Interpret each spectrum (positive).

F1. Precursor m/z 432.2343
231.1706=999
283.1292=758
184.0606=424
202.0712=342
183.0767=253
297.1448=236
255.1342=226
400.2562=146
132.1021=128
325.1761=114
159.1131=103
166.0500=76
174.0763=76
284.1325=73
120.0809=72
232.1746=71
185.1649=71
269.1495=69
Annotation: Ion C19H34N3O8+, likely [M+H]+ of C19H33N3O8; structure open. RT = 3.2 min.
Annotated peaks: 325.1761: C16H25N2O5+ (C3H9NO3 lost) | 297.1448: C14H21N2O5+ (C5H13NO3 lost) | 283.1292: C13H19N2O5+ (C6H15NO3 lost) | 269.1495: C13H21N2O4+ (C6H13NO4 lost) | 255.1342: C12H19N2O4+ (C7H15NO4 lost) | 231.1706: C11H23N2O3+ | 202.0712: C8H12NO5+ | 185.1649: C10H21N2O+ | 184.0606: C8H10NO4+ | 183.0767: C8H11N2O3+ | 174.0763: C7H12NO4+ | 166.0500: C8H8NO3+ | 159.1131: C7H15N2O2+ | 132.1021: C6H14NO2+

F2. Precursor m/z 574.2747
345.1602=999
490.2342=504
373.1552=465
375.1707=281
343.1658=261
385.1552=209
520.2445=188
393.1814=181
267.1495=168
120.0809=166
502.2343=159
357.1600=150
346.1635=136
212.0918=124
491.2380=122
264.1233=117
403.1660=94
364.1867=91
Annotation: Ion C29H40N3O9+, likely [M+H]+ of C29H39N3O9; structure open. RT = 3.1 min

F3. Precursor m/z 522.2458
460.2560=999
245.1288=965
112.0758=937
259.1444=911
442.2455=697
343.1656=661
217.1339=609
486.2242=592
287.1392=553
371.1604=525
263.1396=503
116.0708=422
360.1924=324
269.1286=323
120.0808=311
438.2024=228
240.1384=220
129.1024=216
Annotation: Ion C25H36N3O9+, likely [M+H]+ of C25H35N3O9; structure open. This scan alone may not settle the call. RT = 3.2 min.
Annotated peaks: 486.2242: C25H32N3O7+ (2 H2O lost) | 438.2024: C24H28N3O5+ (CH8O4 lost) | 371.1604: C20H23N2O5+ (C5H13NO4 lost) | 360.1924: C19H26N3O4+ (C6H10O5 lost) | 343.1656: C19H23N2O4+ (C6H13NO5 lost) | 287.1392: C16H19N2O3+ | 269.1286: C16H17N2O2+ | 263.1396: C14H19N2O3+ | 259.1444: C15H19N2O2+ | 245.1288: C14H17N2O2+ | 240.1384: C16H18NO+ | 217.1339: C13H17N2O+ | 116.0708: C5H10NO2+ | 112.0758: C6H10NO+
Possible structures for C25H35N3O9 [M+H]+ (probability): 12% O=C(CN1CCCC1C(=O)NC(Cc1ccccc1)C(=O)N1CCCC1C(=O)O)C(O)C(O)C(O)CO (in silico) | 88% none of these

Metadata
Sample origin: Niastella sp. CF465
Acquired on: Q Exactive
Preparation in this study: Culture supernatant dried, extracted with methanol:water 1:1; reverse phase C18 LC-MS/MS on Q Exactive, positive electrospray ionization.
Sample: method: C18 reverse phase, positive mode, Q Exactive; extract: methanol-water (1:1); strain: Niastella sp. CF465; medium: R2A; material: culture supernatant
Title: Populus trees 153 microbial isolates
